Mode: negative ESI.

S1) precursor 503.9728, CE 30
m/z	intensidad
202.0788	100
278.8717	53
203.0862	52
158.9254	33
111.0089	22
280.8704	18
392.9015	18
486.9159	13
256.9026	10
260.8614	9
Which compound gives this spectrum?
Ion formula probably C10H13N5O13P3-. The spectrum may be mixed. RT 389 s.

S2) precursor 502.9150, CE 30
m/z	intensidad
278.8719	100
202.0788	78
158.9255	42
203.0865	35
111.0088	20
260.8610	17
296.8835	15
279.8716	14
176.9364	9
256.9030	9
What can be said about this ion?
Likely inorganic or metal-containing ion. Confidence 0.80. The spectrum may be mixed. RT 387 s.

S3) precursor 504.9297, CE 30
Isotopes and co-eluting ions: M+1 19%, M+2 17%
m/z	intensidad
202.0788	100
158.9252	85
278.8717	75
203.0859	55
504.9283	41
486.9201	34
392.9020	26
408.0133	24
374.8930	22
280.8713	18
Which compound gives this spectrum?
Likely inorganic or metal-containing ion. This scan alone may not settle the call. Confidence 0.78. RT 388 s.

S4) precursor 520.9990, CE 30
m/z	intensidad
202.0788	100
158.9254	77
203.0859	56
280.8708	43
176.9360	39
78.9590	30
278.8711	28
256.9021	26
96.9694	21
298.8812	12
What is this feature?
Ion formula probably C10H16N6O13P3-. The spectrum may be mixed. RT 391 s.

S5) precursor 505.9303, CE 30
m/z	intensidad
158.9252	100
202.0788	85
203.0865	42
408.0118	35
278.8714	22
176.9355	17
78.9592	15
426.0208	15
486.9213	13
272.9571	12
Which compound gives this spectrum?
Likely inorganic or metal-containing ion. Confidence 0.80. The spectrum may be mixed. RT 388 s.

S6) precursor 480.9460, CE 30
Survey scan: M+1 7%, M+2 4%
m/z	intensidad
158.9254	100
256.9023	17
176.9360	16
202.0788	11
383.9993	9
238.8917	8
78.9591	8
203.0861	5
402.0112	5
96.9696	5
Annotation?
Likely inorganic or metal-containing ion. Confidence 0.80. RT 389 s.

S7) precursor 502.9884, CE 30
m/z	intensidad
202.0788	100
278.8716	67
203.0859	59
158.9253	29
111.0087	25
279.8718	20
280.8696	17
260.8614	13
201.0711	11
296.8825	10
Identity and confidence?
Likely inorganic or metal-containing ion. Confidence 0.80. The spectrum may be mixed. RT 390 s.

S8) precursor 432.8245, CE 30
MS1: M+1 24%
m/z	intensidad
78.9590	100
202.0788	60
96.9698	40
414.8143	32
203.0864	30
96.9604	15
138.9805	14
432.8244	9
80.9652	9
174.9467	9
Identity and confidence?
Likely inorganic or metal-containing ion. Confidence 0.80. RT 390 s.

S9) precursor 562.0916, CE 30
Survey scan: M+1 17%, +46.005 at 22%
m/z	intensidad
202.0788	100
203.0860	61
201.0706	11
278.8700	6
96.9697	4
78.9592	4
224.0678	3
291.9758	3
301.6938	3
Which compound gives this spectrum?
Candidate ion formulas, none certain: C16H25N3O17P- (88% of fragment height). RT 386 s.

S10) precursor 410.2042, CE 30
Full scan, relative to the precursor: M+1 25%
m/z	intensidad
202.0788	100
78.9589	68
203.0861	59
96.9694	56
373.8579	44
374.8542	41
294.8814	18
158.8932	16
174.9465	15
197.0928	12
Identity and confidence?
Not annotated. RT 390 s.

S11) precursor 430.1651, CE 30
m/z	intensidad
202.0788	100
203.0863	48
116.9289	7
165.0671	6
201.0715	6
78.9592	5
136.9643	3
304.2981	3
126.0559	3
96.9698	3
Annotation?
Candidate ion formulas, none certain: C18H30N3O5P2- (81% of fragment height). The first would be C18H31N3O5P2 as [M-H]-. The spectrum may be mixed. RT 386 s.

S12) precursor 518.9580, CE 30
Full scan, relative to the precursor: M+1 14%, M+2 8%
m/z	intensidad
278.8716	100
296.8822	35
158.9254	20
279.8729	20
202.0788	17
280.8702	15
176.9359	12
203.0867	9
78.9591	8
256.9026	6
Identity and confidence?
Likely inorganic or metal-containing ion. Confidence 0.65. RT 388 s.

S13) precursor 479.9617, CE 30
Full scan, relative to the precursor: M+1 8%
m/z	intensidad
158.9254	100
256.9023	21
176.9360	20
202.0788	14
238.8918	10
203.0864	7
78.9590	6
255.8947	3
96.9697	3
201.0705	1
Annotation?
C9H13N3O14P3-; most likely C9H14N3O14P3 as [M-H]-. No structure assigned. Some main peaks are unassigned, so the spectrum may be mixed. RT 389 s.

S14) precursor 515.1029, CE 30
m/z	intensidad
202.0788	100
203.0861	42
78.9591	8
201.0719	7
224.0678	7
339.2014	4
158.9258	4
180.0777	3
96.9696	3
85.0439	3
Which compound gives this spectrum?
Candidate ion formulas, none certain: C15H24N4O14P- (73% of fragment height). The spectrum may be mixed. RT 386 s.

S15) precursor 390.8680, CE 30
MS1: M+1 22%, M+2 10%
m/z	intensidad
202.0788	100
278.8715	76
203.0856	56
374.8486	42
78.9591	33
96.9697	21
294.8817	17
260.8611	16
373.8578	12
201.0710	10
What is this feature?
Likely inorganic or metal-containing ion. Confidence 0.65. RT 387 s.

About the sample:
Mass spectrometer: Thermo Orbitrap Exploris 120
Preparation in this study: Cells scraped in cold 80% methanol, sonicated, dried under nitrogen, reconstituted; HILIC (BEH Amide) negative-mode Orbitrap Exploris 120, m/z 70-1050, MS2 HCD; pooled QC injected every 10 runs.
Run type: pooled QC
Run details: material: Tumor cells; chromatography: HILIC; ACQUITY UPLC BEH Amide (150 x 2.1 mm, 1.7 μm)
Project: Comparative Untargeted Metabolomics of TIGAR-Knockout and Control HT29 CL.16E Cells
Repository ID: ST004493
